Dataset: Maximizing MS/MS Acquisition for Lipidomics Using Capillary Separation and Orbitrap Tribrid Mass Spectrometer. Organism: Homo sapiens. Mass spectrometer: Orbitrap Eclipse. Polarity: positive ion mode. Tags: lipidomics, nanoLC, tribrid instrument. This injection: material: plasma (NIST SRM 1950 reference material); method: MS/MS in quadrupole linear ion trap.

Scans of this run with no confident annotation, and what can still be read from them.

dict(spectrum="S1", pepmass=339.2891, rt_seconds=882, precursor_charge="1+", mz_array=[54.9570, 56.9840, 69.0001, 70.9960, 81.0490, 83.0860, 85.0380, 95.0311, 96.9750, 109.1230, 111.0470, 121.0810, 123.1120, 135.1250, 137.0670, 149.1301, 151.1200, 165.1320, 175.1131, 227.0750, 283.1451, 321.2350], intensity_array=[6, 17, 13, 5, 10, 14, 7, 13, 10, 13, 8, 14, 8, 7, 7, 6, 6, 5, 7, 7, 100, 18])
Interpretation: Tentative composition C21H39O3+. A better scan would help confirm this. Some main peaks are unassigned, so the spectrum may be mixed.

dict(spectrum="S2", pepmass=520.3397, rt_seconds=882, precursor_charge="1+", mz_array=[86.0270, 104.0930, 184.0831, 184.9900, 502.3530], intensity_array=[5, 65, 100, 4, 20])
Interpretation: Ion formula C26H51NO7P+; adduct and structure open. A better scan would help confirm this.

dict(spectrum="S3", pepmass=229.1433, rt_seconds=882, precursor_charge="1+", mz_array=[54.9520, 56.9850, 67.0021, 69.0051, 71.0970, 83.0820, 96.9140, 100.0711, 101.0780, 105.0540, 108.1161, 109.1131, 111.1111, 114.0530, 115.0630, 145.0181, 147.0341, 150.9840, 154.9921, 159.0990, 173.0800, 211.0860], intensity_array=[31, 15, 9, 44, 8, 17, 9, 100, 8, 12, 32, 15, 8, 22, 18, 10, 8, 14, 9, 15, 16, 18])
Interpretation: Mass differences fit C4H8 to 173.0800. No confident formula. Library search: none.
